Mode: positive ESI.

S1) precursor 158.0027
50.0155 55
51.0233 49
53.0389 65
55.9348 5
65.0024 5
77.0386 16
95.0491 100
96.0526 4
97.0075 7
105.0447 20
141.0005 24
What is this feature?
Fragments with one fitting formula: 51.0233 C4H3+. Eluted at 622 s.

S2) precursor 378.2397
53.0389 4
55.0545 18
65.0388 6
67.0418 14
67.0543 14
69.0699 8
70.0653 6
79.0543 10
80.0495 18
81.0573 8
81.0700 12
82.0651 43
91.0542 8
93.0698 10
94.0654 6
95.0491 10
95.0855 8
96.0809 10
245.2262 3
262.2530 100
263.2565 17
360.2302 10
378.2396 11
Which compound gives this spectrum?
Composition C18H37NO5P+; not identified further. Class: Organic phosphoric acids and derivatives. Estimated probability 0.99. Eluted at 625 s.
Peak formulas, by exact mass: 378.2396 = C18H37NO5P+ precursor; 360.2302 = C18H35NO4P+ (H2O lost); 96.0809 = C6H10N+; 95.0855 = C7H11+; 95.0491 = C6H7O+; 94.0654 = C6H8N+; 93.0698 = C7H9+; 91.0542 = C7H7+; 82.0651 = C5H8N+; 81.0700 = C6H9+; 80.0495 = C5H6N+; 79.0543 = C6H7+; 70.0653 = C4H8N+; 69.0699 = C5H9+; 67.0543 = C5H7+; 65.0388 = C5H5+; 55.0545 = C4H7+; 53.0389 = C4H5+

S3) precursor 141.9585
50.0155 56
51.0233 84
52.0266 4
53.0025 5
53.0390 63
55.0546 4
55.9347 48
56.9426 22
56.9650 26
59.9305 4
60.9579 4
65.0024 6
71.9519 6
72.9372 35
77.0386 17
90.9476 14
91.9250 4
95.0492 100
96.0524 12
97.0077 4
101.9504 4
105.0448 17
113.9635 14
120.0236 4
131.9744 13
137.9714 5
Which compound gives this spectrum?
Likely iron adduct ion: FeC3H4NO2+. Estimated probability 0.97. Eluted at 623 s.

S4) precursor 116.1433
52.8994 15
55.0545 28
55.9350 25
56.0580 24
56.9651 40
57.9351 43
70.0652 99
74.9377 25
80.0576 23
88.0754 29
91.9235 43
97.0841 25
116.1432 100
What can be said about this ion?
Best ion formula, uncertain: C7H18N+. A better scan would help confirm this. Eluted at 635 s.

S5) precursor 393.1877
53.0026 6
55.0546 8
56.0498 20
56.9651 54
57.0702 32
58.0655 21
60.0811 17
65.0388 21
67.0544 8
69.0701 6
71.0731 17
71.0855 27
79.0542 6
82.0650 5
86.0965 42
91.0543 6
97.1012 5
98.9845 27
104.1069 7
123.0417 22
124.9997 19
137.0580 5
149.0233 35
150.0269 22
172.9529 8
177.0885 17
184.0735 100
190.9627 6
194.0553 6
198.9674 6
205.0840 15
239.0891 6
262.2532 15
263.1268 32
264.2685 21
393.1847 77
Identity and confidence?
Fragments with one fitting formula: 104.1069 C5H14NO+, 91.0543 C7H7+, 86.0965 C5H12N+, 82.0650 C5H8N+, 79.0542 C6H7+, 71.0855 C5H11+, 69.0701 C5H9+, 67.0544 C5H7+, 65.0388 C5H5+, 60.0811 C3H10N+, 58.0655 C3H8N+, 57.0702 C4H9+, 56.0498 C3H6N+, 55.0546 C4H7+. Eluted at 628 s.

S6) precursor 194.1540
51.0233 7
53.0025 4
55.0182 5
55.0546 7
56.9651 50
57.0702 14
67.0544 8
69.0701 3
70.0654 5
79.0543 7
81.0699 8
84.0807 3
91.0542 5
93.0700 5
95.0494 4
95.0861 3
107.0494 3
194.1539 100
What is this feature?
Best ion formula, uncertain: C12H20NO+. Estimated probability 0.75. Eluted at 630 s.
Peak formulas, by exact mass: 194.1539 = C12H20NO+ precursor; 107.0494 = C7H7O+ (C5H13N lost); 95.0861 = C7H11+ (C5H9NO lost); 95.0494 = C6H7O+ (C6H13N lost); 93.0700 = C7H9+; 91.0542 = C7H7+; 84.0807 = C5H10N+; 81.0699 = C6H9+; 79.0543 = C6H7+; 70.0654 = C4H8N+; 69.0701 = C5H9+; 67.0544 = C5H7+; 57.0702 = C4H9+; 55.0546 = C4H7+; 55.0182 = C3H3O+; 53.0025 = C3HO+; 51.0233 = C4H3+

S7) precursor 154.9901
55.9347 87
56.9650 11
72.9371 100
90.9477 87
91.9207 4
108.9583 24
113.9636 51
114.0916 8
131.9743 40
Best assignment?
Likely inorganic or metal-containing ion. Estimated probability 0.80. Eluted at 631 s.

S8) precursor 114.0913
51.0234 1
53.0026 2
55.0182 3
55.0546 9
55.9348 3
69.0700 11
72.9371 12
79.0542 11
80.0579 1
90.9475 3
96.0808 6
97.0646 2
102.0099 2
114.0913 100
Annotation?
Composition C6H12NO+; not identified further. Estimated probability 1.00. Eluted at 628 s.
Peak formulas, by exact mass: 114.0913 = C6H12NO+ precursor; 97.0646 = C6H9O+ (NH3 lost); 96.0808 = C6H10N+ (H2O lost); 79.0542 = C6H7+ (H2O + NH3 lost); 69.0700 = C5H9+ (CH3NO lost); 55.0546 = C4H7+ (C2H5NO lost); 55.0182 = C3H3O+ (C3H9N lost); 53.0026 = C3HO+ (C3H11N lost); 51.0234 = C4H3+ (C2H9NO lost)

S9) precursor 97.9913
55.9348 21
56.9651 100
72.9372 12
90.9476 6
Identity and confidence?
Likely inorganic or metal-containing ion. Estimated probability 0.80. Eluted at 624 s.

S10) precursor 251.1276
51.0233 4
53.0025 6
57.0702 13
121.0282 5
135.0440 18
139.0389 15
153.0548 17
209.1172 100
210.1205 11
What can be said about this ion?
Ion C14H19O4+, likely [M+H]+ of C14H18O4; structure open. Estimated probability 0.78. Eluted at 627 s.
Peak formulas, by exact mass: 209.1172 = C12H17O3+ (C2H2O lost); 153.0548 = C8H9O3+ (C6H10O lost); 139.0389 = C7H7O3+; 135.0440 = C8H7O2+; 121.0282 = C7H5O2+; 57.0702 = C4H9+; 53.0025 = C3HO+

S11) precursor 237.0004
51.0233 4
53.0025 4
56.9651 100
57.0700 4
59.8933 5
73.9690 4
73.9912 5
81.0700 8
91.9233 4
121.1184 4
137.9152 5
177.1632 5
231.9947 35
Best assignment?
Likely calcium adduct ion: CaC8H9N2O2S+. Estimated probability 0.56. Eluted at 627 s.

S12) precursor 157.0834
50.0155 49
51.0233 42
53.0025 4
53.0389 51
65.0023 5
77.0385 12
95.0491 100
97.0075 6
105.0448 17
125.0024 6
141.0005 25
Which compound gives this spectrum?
Candidate ion formulas, none certain: C6H14NaO3+ (74% of fragment height). Eluted at 623 s.

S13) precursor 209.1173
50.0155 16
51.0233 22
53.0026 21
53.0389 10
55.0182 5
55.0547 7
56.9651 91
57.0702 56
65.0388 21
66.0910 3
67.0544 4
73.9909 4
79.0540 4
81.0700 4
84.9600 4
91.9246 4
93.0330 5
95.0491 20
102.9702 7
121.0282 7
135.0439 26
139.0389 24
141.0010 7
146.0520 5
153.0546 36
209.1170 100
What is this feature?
Best ion formula, uncertain: C12H17O3+. Estimated probability 0.82. Eluted at 628 s.
Peak formulas, by exact mass: 209.1170 = C12H17O3+ precursor; 153.0546 = C8H9O3+ (C4H8 lost); 139.0389 = C7H7O3+ (C5H10 lost); 135.0439 = C8H7O2+ (C4H10O lost); 121.0282 = C7H5O2+ (C5H12O lost); 95.0491 = C6H7O+; 93.0330 = C6H5O+; 81.0700 = C6H9+; 79.0540 = C6H7+; 67.0544 = C5H7+; 65.0388 = C5H5+; 57.0702 = C4H9+; 55.0547 = C4H7+; 55.0182 = C3H3O+; 53.0389 = C4H5+; 53.0026 = C3HO+; 51.0233 = C4H3+; 50.0155 = C4H2+•

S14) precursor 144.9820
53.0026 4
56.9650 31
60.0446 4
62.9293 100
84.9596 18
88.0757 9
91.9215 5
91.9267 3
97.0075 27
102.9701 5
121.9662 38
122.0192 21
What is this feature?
Likely inorganic or metal-containing ion. A better scan would help confirm this. Estimated probability 0.78. Eluted at 630 s.

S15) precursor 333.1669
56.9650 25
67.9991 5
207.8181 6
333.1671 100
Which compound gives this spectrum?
Composition C17H26NaO5+; not identified further. Another ion of the same compound would help confirm this. Eluted at 629 s.

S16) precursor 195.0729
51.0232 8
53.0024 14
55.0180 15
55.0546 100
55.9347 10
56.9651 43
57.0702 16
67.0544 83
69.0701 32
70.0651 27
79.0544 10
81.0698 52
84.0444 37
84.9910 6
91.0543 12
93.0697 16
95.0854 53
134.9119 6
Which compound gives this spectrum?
Fragments with one fitting formula: 84.0444 C4H6NO+, 70.0651 C4H8N+, 69.0701 C5H9+, 67.0544 C5H7+, 57.0702 C4H9+, 55.0546 C4H7+, 55.0180 C3H3O+, 51.0232 C4H3+. Eluted at 628 s.

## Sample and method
Organism: Homo sapiens
Acquired on: Q Exactive
Material: plasma
Clinical group: first episode psychosis
Title: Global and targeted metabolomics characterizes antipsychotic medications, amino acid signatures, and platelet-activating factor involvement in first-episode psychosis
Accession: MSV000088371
